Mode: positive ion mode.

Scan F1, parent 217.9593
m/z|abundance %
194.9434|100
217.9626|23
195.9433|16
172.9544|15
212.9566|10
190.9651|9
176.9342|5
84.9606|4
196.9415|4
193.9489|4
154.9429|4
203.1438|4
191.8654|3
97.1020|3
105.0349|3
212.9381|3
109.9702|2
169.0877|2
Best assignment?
Reads as inorganic or metal-containing ion. Elutes at 1.5 min.

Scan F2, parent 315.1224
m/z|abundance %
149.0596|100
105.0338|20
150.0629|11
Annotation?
Likely Diethylene glycol dibenzoate, O=C(OCCOCCOC(=O)c1ccccc1)c1ccccc1 or a close isomer (C18H18O5, [M+H]+). Elutes at 1.6 min.
Structure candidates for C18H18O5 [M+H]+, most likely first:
Diethylene glycol dibenzoate, O=C(OCCOCCOC(=O)c1ccccc1)c1ccccc1 0.42
something else 0.58
Assigned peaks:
105.0338 = C7H5O+
149.0596 = C9H9O2+

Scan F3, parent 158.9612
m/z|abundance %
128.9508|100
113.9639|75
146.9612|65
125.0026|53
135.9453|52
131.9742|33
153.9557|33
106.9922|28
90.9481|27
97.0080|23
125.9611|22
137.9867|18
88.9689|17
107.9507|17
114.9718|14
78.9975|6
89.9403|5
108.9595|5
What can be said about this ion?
Reads as inorganic or metal-containing ion. Elutes at 1.6 min.

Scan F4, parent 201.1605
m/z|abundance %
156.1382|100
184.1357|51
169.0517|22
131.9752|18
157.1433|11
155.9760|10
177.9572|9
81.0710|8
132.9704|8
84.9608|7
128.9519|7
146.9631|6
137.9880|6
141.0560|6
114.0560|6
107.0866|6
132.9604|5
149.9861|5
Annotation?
Neutral losses: NH3 to 184.1357. Small ions: 156.1382 C9H18NO+. No formula scored well. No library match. Elutes at 2.0 min.

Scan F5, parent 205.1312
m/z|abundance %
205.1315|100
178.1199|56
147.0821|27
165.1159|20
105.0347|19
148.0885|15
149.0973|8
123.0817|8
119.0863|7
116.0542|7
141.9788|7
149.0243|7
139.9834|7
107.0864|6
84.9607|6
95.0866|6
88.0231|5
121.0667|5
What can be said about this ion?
Ion formula probably C10H18N2NaO+. Another ion of the same compound would help confirm this. Elutes at 2.2 min.
Assigned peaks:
95.0866 = C7H11+
107.0864 = C8H11+ loss of C2H7N2NaO
119.0863 = C9H11+ loss of CH7N2NaO
123.0817 = C8H11O+ loss of C2H7N2Na
149.0973 = C10H13O+ loss of H5N2Na
165.1159 = C10H15NO+•
178.1199 = C9H17NNaO+ loss of HCN
205.1315 = precursor

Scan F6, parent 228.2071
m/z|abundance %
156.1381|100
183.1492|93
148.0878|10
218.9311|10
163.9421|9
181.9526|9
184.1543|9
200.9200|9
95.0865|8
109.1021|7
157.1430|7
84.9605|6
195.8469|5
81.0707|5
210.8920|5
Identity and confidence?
Ion formula probably C12H26N3O+. The call may need more than this one scan. Elutes at 2.2 min.
Assigned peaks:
81.0707 = C6H9+
95.0865 = C7H11+
109.1021 = C8H13+
156.1381 = C9H18NO+ loss of C3H8N2
183.1492 = C10H19N2O+ loss of C2H7N

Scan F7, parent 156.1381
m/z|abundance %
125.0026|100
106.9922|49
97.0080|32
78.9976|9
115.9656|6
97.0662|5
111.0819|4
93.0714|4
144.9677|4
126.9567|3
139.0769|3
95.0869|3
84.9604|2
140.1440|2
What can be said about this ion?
Ion formula probably C9H18NO+. May be an in-source fragment. Some main peaks are unassigned, so the spectrum may be mixed. Elutes at 2.2 min.

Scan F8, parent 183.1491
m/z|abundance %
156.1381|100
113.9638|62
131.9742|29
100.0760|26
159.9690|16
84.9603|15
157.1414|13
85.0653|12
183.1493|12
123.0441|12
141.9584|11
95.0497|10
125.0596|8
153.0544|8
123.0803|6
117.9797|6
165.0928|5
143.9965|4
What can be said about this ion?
Ion formula probably C10H19N2O+. This scan alone may not settle the call. Some main peaks are unassigned, so the spectrum may be mixed. Elutes at 2.3 min.

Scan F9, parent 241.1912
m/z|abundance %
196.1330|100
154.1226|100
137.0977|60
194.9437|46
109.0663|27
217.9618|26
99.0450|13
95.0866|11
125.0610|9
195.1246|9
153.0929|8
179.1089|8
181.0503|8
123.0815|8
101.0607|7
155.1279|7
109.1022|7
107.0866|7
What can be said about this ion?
C13H25N2O2+; most likely C13H24N2O2 as [M+H]+. No structure assigned. This scan alone may not settle the call. Elutes at 2.4 min.
Assigned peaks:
95.0866 = C7H11+
99.0450 = C5H7O2+
101.0607 = C5H9O2+
107.0866 = C8H11+
109.1022 = C8H13+
123.0815 = C8H11O+
154.1226 = C9H16NO+ loss of C4H9NO
196.1330 = C11H18NO2+ loss of C2H7N

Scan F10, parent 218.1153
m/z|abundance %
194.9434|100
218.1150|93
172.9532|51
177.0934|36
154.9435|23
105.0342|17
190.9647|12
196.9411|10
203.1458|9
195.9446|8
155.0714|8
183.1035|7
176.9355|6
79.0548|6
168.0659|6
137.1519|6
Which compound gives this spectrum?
Ion formula probably C11H17NNaO2+. Another ion of the same compound would help confirm this. Some main peaks are unassigned, so the spectrum may be mixed. Elutes at 2.4 min.

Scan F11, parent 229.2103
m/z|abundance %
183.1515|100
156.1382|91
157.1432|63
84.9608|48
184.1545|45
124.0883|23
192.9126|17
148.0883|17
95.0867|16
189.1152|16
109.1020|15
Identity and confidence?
Ion formula probably C12H26N3O+. What was isolated is the M+1 isotope of that ion. Elutes at 2.5 min.

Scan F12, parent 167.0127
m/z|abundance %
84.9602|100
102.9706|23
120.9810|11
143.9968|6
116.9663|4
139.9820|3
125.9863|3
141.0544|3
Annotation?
Reads as inorganic or metal-containing ion. Elutes at 2.5 min.

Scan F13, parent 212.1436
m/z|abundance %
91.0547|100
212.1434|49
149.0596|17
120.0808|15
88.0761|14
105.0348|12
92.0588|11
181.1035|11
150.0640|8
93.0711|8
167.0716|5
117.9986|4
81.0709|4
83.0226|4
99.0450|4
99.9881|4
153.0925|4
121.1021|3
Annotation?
Likely dibemethine, CN(Cc1ccccc1)Cc1ccccc1 (C15H17N, [M+H]+). Class: Benzene and substituted derivatives. Elutes at 2.6 min.
Structure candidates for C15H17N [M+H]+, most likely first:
dibemethine, CN(Cc1ccccc1)Cc1ccccc1 0.72
something else 0.28
Assigned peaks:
81.0709 = C6H9+
91.0547 = C7H7+ benzyl/tropylium
93.0711 = C7H9+ (piece *Cc1ccccc1)
120.0808 = C8H10N+ (piece *N(C)Cc1ccccc1)
212.1434 = precursor

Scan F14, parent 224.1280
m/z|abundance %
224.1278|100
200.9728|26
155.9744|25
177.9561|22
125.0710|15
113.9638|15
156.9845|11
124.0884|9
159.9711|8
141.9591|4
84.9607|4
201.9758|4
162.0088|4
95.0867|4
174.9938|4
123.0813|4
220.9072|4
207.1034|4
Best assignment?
Ion formula probably C12H18NO3+. This scan alone may not settle the call. Some main peaks are unassigned, so the spectrum may be mixed. Elutes at 3.1 min.

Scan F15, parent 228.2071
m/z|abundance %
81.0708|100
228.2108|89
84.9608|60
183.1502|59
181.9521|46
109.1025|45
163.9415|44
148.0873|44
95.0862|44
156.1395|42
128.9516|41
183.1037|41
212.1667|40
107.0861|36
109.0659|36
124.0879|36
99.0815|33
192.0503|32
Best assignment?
Ion formula probably C12H26N3O+. The call may need more than this one scan. Elutes at 3.4 min.

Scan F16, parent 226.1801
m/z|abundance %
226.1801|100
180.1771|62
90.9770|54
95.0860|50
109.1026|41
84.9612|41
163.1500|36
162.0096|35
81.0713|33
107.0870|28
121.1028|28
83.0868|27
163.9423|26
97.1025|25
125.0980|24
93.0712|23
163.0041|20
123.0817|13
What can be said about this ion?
Composition C13H24NO2+; not identified further. This scan alone may not settle the call. Elutes at 3.7 min.

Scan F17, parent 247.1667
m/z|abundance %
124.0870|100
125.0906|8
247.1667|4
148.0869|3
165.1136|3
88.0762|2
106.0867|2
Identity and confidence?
Composition C12H19N6+; not identified further. This scan alone may not settle the call. Elutes at 3.8 min.
Assigned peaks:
124.0870 = C6H10N3+
247.1667 = precursor

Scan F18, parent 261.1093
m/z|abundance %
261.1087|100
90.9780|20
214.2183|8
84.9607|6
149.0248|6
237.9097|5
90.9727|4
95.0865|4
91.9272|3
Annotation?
Ion formula probably C13H18NaO4+. This scan alone may not settle the call. Elutes at 3.8 min.

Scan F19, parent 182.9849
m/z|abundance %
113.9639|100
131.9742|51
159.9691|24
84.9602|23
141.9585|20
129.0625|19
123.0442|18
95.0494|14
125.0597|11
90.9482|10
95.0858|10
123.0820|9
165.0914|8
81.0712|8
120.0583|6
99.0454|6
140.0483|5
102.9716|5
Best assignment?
Reads as inorganic or metal-containing ion. Elutes at 4.0 min.

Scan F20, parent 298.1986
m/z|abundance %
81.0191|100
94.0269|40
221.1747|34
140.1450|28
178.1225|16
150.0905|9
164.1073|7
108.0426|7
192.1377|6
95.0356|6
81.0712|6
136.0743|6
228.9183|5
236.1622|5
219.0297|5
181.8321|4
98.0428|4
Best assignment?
Small ions: 95.0356 C3H3N4+. No formula scored well. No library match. Elutes at 4.1 min.

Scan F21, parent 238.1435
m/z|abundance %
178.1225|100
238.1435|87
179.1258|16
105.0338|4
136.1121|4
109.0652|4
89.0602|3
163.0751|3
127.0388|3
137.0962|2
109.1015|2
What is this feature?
C13H20NO3+; most likely C13H19NO3 as [M+H]+. No structure assigned. Elutes at 4.1 min.
Assigned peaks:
105.0338 = C7H5O+
136.1121 = C9H14N+
178.1225 = C11H16NO+ loss of C2H4O2
238.1435 = precursor

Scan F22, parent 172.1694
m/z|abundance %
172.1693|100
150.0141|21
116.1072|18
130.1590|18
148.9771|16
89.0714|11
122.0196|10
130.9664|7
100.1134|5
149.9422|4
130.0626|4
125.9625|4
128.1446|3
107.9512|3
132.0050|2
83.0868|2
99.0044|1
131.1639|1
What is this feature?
C10H22NO+; most likely C10H21NO as [M+H]+. No structure assigned. Elutes at 4.2 min.

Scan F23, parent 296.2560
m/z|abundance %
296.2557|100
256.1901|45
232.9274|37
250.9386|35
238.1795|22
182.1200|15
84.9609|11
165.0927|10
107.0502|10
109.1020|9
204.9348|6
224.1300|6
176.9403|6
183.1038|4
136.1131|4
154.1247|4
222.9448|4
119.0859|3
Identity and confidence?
No formula scored well. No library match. Elutes at 4.3 min.

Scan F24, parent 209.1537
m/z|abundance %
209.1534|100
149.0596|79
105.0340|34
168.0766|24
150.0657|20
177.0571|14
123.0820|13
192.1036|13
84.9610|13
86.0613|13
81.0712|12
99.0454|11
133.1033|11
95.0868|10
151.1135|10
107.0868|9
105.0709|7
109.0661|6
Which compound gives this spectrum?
Ion formula probably C13H21O2+. This scan alone may not settle the call. Some main peaks are unassigned, so the spectrum may be mixed. Elutes at 4.4 min.

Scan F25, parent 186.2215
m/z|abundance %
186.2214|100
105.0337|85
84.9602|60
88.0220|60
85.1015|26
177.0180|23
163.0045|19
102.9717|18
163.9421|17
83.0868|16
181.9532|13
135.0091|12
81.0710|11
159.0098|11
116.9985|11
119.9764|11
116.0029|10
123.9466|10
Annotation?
Ion formula probably C12H28N+. The call may need more than this one scan. Some main peaks are unassigned, so the spectrum may be mixed. Elutes at 4.5 min.

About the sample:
Acquired on: Q Exactive
Study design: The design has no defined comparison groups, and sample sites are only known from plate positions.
Run type: blank
Method: Q Exactive, data-dependent MS/MS
Dataset: Wide MS Course Human Habitat Group 1
